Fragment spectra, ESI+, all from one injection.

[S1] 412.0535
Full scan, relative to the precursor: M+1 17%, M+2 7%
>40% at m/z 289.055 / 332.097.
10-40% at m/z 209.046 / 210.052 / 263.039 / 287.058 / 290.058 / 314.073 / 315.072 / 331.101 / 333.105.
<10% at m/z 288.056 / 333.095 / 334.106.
Ion C17H17ClN3O5S+, likely [M+H]+ of C17H16ClN3O5S; structure open. Class: Benzoxazines. The selected precursor is its M+2 isotope peak. RT = 174 s Energy setting: 15.

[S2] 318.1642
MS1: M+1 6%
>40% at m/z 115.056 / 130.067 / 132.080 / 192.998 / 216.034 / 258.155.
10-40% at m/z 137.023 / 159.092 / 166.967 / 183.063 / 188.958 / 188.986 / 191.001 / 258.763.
Best ion formula, uncertain: C13H24N3O6+. This spectrum alone may not be enough to confirm it. Much of the strong signal is not assigned to this ion. RT = 182 s Energy setting: 15.

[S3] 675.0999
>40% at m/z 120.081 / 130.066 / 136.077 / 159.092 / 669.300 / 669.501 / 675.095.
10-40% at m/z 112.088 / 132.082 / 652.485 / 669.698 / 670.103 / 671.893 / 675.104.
Fragments with one fitting formula: 132.082 C9H10N+, 130.066 C9H8N+, 120.081 C8H10N+. No confident formula. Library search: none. The spectrum may be mixed. RT = 190 s Energy setting: 15.

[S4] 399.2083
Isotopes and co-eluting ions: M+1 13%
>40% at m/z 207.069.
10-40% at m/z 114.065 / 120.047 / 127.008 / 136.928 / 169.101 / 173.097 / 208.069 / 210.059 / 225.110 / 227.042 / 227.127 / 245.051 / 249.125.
Fragments with one fitting formula: 169.101 C13H13+, 114.065 C4H8N3O+. No confident formula. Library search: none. RT = 201 s Energy setting: 15.

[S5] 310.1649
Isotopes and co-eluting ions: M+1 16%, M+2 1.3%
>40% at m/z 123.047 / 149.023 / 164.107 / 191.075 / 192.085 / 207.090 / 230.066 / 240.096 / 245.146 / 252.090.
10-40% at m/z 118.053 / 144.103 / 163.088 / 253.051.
Best ion formula, uncertain: C16H24NO5+. Much of the strong signal is not assigned to this ion. RT = 138 s Energy setting: 15.

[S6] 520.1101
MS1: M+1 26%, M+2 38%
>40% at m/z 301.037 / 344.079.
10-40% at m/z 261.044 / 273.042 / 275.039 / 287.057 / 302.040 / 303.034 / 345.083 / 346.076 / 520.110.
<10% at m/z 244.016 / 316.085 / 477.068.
Mass differences fit C6H8O6 to 344.079. Formula candidates: C23H22NO13+ (94% of fragment height). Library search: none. RT = 217 s Energy setting: 15.

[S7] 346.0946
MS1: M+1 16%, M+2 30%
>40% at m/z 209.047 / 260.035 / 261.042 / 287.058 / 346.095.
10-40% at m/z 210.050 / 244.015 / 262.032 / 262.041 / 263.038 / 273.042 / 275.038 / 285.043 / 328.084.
Ion C17H17ClN3O3+, likely [M+H]+ of C17H16ClN3O3; structure open. RT = 216 s Energy setting: 15.
Peak assignments: 346.095 = precursor; 328.084 = C17H15ClN3O2+ loss of H2O; 287.058 = C15H12ClN2O2+ loss of C2H5NO; 285.043 = C15H10ClN2O2+ loss of C2H7NO; 275.038 = C17H8ClN2+ loss of H9NO3; 273.042 = C14H10ClN2O2+ loss of C3H7NO; 263.038 = C16H8ClN2+ loss of CH9NO3; 261.042 = C13H10ClN2O2+ loss of C4H7NO; 244.015 = C13H7ClNO2+; 209.047 = C10H10ClN2O+

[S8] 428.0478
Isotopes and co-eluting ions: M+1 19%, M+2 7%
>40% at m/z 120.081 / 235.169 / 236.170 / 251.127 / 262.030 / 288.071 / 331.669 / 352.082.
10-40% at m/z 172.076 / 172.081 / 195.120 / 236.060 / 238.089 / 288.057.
Fragments with one fitting formula: 120.081 C8H10N+. No confident formula. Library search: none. RT = 204 s Energy setting: 15.

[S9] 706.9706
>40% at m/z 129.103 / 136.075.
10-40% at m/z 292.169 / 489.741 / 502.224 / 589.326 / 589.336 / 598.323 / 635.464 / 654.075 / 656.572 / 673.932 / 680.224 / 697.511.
Fragments with one fitting formula: 129.103 C6H13N2O+. No confident formula. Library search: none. The spectrum may be mixed. RT = 200 s Energy setting: 15.

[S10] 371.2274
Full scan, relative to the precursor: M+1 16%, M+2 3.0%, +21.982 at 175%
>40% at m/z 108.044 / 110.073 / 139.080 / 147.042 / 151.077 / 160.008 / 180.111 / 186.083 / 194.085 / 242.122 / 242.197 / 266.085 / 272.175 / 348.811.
Best ion formula, uncertain: C16H35O9+. This ion alone may not settle the call. Much of the strong signal is not assigned to this ion. RT = 135 s Energy setting: 15.

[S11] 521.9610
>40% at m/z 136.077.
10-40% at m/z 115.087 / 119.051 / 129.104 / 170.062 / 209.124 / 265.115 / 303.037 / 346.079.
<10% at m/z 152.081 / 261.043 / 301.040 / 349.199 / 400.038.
Fragments with one fitting formula: 129.104 C6H13N2O+, 115.087 C5H11N2O+. No confident formula. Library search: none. The spectrum may be mixed. RT = 219 s Energy setting: 15.

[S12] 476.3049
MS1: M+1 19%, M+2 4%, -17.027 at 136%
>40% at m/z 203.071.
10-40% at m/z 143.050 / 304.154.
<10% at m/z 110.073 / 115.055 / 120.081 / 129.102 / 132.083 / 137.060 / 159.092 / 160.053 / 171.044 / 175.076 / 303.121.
[M+NH4]+ of C20H42O11, probably decaethylene glycol, OCCOCCOCCOCCOCCOCCOCCOCCOCCOCCO. Class: Organooxygen compounds. This scan alone may not settle the call. RT = 150 s Energy setting: 15.
Structure candidates for C20H42O11 [M+NH4]+, most likely first: decaethylene glycol, OCCOCCOCCOCCOCCOCCOCCOCCOCCOCCO, p=0.81; other, p=0.19
Peak assignments: 203.071 = C12H11O3+; 175.076 = C11H11O2+; 171.044 = C11H7O2+; 143.050 = C10H7O+; 137.060 = C8H9O2+; 115.055 = C9H7+

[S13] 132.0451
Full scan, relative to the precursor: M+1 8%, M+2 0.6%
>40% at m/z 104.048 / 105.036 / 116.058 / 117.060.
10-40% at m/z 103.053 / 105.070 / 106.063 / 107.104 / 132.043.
Best ion formula, uncertain: C8H6NO+. This scan alone may not settle the call. Much of the strong signal is not assigned to this ion. RT = 133 s Energy setting: 15.

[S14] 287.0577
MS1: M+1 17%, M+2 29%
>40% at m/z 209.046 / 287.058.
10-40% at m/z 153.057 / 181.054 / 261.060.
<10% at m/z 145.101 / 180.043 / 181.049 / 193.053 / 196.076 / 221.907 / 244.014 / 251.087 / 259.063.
Formula candidates: C12H15O6S+ (70% of fragment height). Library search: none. RT = 209 s Energy setting: 15.

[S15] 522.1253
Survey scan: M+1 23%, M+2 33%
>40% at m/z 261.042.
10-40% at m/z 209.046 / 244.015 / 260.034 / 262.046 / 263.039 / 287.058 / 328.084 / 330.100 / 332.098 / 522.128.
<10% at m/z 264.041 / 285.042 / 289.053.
Formula candidates: C15H30N3O13P2+ (100% of fragment height); C18H29NNaO13S+ (100% of fragment height). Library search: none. RT = 211 s Energy setting: 15.

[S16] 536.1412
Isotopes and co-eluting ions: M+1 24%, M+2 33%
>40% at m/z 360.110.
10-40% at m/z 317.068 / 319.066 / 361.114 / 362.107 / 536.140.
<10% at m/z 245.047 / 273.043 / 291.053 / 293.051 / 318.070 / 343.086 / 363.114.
Mass differences fit C6H8O6 to 360.110. Formula candidates: C24H26NO13+ (96% of fragment height). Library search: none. RT = 152 s Energy setting: 15.

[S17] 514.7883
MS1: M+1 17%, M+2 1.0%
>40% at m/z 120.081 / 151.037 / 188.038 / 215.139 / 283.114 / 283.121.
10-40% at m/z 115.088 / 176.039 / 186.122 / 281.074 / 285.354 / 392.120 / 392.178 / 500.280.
Fragments with one fitting formula: 120.081 C8H10N+, 115.088 C5H11N2O+. No confident formula. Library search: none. RT = 149 s Energy setting: 15.

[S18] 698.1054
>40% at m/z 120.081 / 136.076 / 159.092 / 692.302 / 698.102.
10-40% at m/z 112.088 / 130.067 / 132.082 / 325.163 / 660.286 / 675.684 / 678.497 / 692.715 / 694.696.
Fragments with one fitting formula: 132.082 C9H10N+, 120.081 C8H10N+. No confident formula. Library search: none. The spectrum may be mixed. RT = 193 s Energy setting: 15.

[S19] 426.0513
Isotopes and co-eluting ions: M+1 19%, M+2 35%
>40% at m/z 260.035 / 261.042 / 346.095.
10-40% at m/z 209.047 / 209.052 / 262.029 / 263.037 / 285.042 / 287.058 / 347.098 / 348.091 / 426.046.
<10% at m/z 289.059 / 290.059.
Mass differences fit SO3 to 346.095. Formula candidates: C14H20NO10S2+ (94% of fragment height). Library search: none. RT = 203 s Energy setting: 15.

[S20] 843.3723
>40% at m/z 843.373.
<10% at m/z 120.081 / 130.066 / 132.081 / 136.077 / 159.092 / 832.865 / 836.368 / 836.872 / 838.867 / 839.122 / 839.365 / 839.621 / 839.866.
Likely multiply charged ion. This ion alone may not settle the call. The spectrum may be mixed. RT = 190 s Energy setting: 15.

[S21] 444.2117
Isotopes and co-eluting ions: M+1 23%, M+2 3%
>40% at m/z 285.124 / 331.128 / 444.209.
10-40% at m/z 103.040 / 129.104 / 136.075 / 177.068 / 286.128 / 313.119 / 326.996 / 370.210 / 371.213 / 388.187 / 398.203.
Mass differences fit C2H2O3 to 370.210. Fragments with one fitting formula: 129.104 C6H13N2O+. No confident formula. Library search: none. RT = 145 s Energy setting: 15.

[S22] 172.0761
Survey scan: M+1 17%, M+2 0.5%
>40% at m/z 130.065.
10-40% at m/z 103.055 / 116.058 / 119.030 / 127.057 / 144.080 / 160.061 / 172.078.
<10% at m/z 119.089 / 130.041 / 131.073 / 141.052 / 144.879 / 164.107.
Ion C11H10NO+, likely [M+H]+ of C11H9NO; structure open. RT = 224 s Energy setting: 15.
Peak assignments: 144.080 = C10H10N+ loss of CO; 130.065 = C9H8N+ loss of C2H2O; 103.055 = C8H7+ loss of C3H3NO

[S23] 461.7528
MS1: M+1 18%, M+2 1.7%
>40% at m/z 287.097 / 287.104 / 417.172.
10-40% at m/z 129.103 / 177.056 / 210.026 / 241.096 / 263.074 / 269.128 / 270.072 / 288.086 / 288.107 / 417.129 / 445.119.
Fragments with one fitting formula: 129.103 C6H13N2O+. No confident formula. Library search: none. RT = 127 s Energy setting: 15.

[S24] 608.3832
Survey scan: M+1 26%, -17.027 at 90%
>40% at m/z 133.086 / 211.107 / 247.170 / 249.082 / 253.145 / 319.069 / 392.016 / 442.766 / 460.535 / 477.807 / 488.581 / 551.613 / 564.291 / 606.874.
The ion is C26H58NO14+. This scan alone may not settle the call. Much of the strong signal is not assigned to this ion. RT = 183 s Energy setting: 15.

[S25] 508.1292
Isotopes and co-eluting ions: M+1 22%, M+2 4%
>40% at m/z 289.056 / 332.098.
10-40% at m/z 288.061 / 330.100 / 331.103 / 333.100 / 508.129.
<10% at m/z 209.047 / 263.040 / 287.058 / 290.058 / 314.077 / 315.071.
Mass differences fit C6H8O6 to 332.098. Formula candidates: C23H26NO10S+ (98% of fragment height). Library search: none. RT = 144 s Energy setting: 15.

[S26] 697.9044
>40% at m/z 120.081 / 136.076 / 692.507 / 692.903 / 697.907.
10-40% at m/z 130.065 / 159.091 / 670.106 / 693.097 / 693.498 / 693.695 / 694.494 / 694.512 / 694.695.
Fragments with one fitting formula: 120.081 C8H10N+. No confident formula. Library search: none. The spectrum may be mixed. RT = 198 s Energy setting: 15.

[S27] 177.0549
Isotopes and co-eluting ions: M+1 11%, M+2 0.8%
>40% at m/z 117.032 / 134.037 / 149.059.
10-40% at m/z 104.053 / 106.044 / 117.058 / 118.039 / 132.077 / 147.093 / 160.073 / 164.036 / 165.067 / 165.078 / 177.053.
The ion is C10H9O3+. Much of the strong signal is not assigned to this ion. RT = 195 s Energy setting: 15.

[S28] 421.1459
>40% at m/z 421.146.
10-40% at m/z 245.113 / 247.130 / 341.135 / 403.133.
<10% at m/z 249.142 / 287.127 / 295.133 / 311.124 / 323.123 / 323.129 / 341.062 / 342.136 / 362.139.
Ion C19H26NaO9+, likely [M+Na]+ of C19H26O9; structure open. This scan alone may not settle the call. The spectrum may be mixed. RT = 221 s Energy setting: 15.
Peak assignments: 421.146 = precursor; 341.135 = C18H22NaO5+ loss of CH4O4; 311.124 = C17H20NaO4+; 295.133 = C17H20NaO3+; 247.130 = C13H20NaO3+; 245.113 = C13H18NaO3+

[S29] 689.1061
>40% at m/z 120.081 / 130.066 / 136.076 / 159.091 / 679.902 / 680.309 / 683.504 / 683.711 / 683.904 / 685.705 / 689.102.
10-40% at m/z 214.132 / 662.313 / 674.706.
Fragments with one fitting formula: 130.066 C9H8N+, 120.081 C8H10N+. No confident formula. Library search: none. The spectrum may be mixed. RT = 178 s Energy setting: 15.

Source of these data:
Instrument: Waters SYNAPT G2-S
